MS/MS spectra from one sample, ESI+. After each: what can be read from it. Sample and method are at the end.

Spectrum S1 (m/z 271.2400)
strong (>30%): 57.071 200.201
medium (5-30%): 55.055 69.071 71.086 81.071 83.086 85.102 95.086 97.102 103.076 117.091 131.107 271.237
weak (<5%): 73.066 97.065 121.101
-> Fragments with one fitting formula: 117.091 C6H13O2+, 103.076 C5H11O2+, 97.102 C7H13+, 95.086 C7H11+, 85.102 C6H13+, 83.086 C6H11+, 81.071 C6H9+, 71.086 C5H11+, 69.071 C5H9+. RT 2464 s.

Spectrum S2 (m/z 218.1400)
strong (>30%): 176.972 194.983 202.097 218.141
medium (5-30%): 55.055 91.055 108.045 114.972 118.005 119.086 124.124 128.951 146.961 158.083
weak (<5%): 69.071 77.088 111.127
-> Not annotated. RT 2467 s.

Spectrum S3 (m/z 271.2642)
strong (>30%): 200.201 271.263 [C17H35O2+ precursor]
medium (5-30%): 55.055 [C4H7+] 57.071 [C4H9+] 69.071 [C5H9+] 71.086 [C5H11+] 81.070 [C6H9+] 83.086 [C6H11+] 85.102 [C6H13+] 89.060 95.086 [C7H11+] 97.102 [C7H13+] 103.076 [C5H11O2+] 117.092 [C6H13O2+]
weak (<5%): 73.066 [C4H9O+] 109.102 131.107 [C7H15O2+]
-> Likely formula C17H34O2 ([M+H]+, ion C17H35O2+). (p = 0.99). RT 2468 s.

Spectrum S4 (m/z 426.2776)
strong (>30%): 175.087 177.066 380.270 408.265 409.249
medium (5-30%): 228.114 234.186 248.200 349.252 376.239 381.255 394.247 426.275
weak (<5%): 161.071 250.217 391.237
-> Best ion formula, uncertain: C25H36N3O3+. This scan alone may not settle the call. RT 2466 s.

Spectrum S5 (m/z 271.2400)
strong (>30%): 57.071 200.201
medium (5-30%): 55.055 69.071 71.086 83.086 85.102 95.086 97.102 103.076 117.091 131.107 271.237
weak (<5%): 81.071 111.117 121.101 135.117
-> Fragments with one fitting formula: 117.091 C6H13O2+, 103.076 C5H11O2+, 97.102 C7H13+, 95.086 C7H11+, 85.102 C6H13+, 83.086 C6H11+, 71.086 C5H11+. RT 2468 s.

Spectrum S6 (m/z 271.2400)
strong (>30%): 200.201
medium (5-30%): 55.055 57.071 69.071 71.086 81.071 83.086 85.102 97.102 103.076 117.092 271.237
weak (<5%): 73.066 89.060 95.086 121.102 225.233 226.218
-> Fragments with one fitting formula: 117.092 C6H13O2+, 103.076 C5H11O2+, 97.102 C7H13+, 85.102 C6H13+, 83.086 C6H11+, 81.071 C6H9+, 71.086 C5H11+. RT 2467 s.

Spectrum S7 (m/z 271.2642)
strong (>30%): 57.071 [C4H9+] 200.201 271.263 [C17H35O2+ precursor]
medium (5-30%): 55.055 [C4H7+] 69.071 [C5H9+] 71.087 [C5H11+] 81.071 [C6H9+] 83.086 [C6H11+] 85.102 [C6H13+] 95.086 [C7H11+] 97.102 [C7H13+] 103.076 [C5H11O2+] 117.092 [C6H13O2+] 121.101 [C9H13+] 135.117 [C10H15+]
weak (<5%): 59.050 131.106 [C7H15O2+] 149.133 [C11H17+]
-> Likely formula C17H34O2 ([M+H]+, ion C17H35O2+). (p = 0.99). RT 2466 s.

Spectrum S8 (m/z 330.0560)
strong (>30%): 144.044 [C9H6NO+ from *C(=O)c1c[nH]c2ccccc12]
medium (5-30%): 129.997 [C4H4NO2S+] 141.012 [C5H5N2OS+] 187.019 214.013 242.073 244.994 273.034 [C13H9N2O3S+ (C2H3NO lost)] 317.051
weak (<5%): 285.739
-> [M+H]+ of C15H11N3O4S, probably Indolokine A3, O=C(O)CNC(=O)c1csc(C(=O)c2c[nH]c3ccccc23)n1. Likely class: Carboxylic acids and derivatives. (p = 0.76). RT 2464 s.
Chance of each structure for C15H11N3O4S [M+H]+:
- Indolokine A3, O=C(O)CNC(=O)c1csc(C(=O)c2c[nH]c3ccccc23)n1 0.76
- not listed 0.24

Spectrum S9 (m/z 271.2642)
strong (>30%): 200.201 271.264 [C17H35O2+ precursor]
medium (5-30%): 55.055 [C4H7+] 57.071 [C4H9+] 69.071 [C5H9+] 71.086 [C5H11+] 83.086 [C6H11+] 85.102 [C6H13+] 95.086 [C7H11+] 97.102 [C7H13+] 103.076 [C5H11O2+] 117.091 [C6H13O2+]
weak (<5%): 73.066 [C4H9O+] 81.071 [C6H9+] 97.065 [C6H9O+] 109.102 [C8H13+] 111.117 [C8H15+] 135.117 [C10H15+] 225.233
-> Likely formula C17H34O2 ([M+H]+, ion C17H35O2+). (p = 0.99). RT 2469 s.

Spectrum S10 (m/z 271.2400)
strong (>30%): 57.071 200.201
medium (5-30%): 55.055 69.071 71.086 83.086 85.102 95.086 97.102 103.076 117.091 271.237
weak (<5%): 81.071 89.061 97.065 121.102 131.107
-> Fragments with one fitting formula: 117.091 C6H13O2+, 103.076 C5H11O2+, 97.102 C7H13+, 95.086 C7H11+, 85.102 C6H13+, 83.086 C6H11+, 71.086 C5H11+. RT 2465 s.

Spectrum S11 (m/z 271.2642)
strong (>30%): 57.071 [C4H9+] 200.201 271.264 [C17H35O2+ precursor]
medium (5-30%): 55.055 [C4H7+] 69.071 [C5H9+] 71.086 [C5H11+] 81.071 [C6H9+] 83.086 [C6H11+] 85.102 [C6H13+] 95.087 [C7H11+] 97.102 [C7H13+] 103.076 [C5H11O2+] 117.091 [C6H13O2+]
weak (<5%): 89.061 121.102 [C9H13+]
-> Likely formula C17H34O2 ([M+H]+, ion C17H35O2+). (p = 0.99). RT 2465 s.

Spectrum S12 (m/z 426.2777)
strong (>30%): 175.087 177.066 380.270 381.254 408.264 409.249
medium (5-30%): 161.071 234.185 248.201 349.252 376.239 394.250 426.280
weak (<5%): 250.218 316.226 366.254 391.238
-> Best ion formula, uncertain: C25H36N3O3+. This scan alone may not settle the call. RT 2465 s.

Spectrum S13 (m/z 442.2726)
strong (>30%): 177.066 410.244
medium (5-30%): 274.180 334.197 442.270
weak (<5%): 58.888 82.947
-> Best ion formula, uncertain: C25H36N3O4+. Another ion of the same compound would help confirm this. RT 2464 s.

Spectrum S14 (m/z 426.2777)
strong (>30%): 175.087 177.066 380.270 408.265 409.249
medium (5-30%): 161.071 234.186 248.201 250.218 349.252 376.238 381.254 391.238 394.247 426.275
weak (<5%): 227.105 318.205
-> Best ion formula, uncertain: C25H36N3O3+. This scan alone may not settle the call. RT 2468 s.

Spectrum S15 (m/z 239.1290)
strong (>30%): 59.050 [C3H7O+] 105.034 [C7H5O+] 163.075 [C10H11O2+ (C3H8O2 lost)]
medium (5-30%): 210.923
weak (<5%): 57.035 171.923 183.221 203.913
-> Likely formula C13H18O4 ([M+H]+, ion C13H19O4+). Likely class: Benzene and substituted derivatives. This scan alone may not settle the call. (p = 0.92). RT 2466 s.

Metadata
Sample origin: Streptomyces coelicolor
Instrument: Diones UltiMate 3000
Preparation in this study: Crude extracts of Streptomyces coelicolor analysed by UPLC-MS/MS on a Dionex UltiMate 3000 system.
Dataset: Streptomyces data August 2019
